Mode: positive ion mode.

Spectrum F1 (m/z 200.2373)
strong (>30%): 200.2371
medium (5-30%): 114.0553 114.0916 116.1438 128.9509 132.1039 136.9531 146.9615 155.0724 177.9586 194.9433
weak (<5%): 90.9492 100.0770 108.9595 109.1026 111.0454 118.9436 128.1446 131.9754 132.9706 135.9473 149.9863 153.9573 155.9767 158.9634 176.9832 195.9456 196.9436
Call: Ion formula probably C13H30N+. A better scan would help confirm this. Observed at 0.3 min.

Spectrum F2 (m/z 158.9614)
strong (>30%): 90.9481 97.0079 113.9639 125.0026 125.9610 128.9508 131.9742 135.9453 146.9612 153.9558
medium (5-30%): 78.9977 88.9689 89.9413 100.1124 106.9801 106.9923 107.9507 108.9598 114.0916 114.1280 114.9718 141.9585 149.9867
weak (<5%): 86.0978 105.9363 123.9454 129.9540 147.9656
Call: Likely inorganic or metal-containing ion. Observed at 0.2 min.

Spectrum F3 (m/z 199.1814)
strong (>30%): 100.0761 [C5H10NO+ loss of C6H13N] 114.0566 155.0722 199.1808 [C11H23N2O+ (precursor)]
medium (5-30%): 75.1010 83.0869 [C6H11+] 95.0865 [C7H11+] 97.1025 [C7H13+] 101.9808 111.0456 111.1180 [C8H15+ loss of C3H8N2O] 114.0930 [C6H12NO+ loss of C5H11N]
Call: Ion formula probably C11H23N2O+. A better scan would help confirm this. Observed at 0.1 min.

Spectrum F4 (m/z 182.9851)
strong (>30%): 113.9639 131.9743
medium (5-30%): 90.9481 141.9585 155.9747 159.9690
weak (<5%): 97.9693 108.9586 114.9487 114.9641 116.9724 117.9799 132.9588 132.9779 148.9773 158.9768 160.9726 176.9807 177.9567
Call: Likely inorganic or metal-containing ion. Observed at 0.2 min.

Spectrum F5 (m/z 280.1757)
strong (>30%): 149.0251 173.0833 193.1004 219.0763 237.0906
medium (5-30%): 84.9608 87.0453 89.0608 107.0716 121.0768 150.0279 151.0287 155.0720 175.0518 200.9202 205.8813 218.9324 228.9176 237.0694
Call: Ion formula probably C12H26NO6+. Much of the strong signal is not assigned to this ion. Observed at 0.3 min.

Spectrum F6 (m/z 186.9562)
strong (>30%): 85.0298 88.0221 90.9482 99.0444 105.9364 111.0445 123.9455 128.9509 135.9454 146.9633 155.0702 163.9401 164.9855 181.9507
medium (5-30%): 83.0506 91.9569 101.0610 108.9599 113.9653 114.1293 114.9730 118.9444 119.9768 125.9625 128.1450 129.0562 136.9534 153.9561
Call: Likely inorganic or metal-containing ion. A better scan would help confirm this. Observed at 0.2 min.

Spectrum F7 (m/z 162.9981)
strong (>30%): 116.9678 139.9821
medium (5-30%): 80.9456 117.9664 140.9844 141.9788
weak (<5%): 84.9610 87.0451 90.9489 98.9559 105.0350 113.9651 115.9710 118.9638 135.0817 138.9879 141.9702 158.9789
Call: Likely inorganic or metal-containing ion. Observed at 0.2 min.

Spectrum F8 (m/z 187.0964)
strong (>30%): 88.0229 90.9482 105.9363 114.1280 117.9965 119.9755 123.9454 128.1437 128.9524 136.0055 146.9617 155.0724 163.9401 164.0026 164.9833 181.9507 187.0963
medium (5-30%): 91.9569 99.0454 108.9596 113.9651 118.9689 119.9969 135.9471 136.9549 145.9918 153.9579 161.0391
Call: Likely inorganic or metal-containing ion. A better scan would help confirm this. Observed at 0.2 min.

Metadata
Sample origin: Homo sapiens
Acquired on: Q Exactive
Preparation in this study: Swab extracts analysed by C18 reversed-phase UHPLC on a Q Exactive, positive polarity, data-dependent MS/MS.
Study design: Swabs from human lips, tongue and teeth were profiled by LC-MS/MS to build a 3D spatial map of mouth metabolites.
Material: mouth swab
Method: C18 RP-UHPLC, Q Exactive, positive mode
Project: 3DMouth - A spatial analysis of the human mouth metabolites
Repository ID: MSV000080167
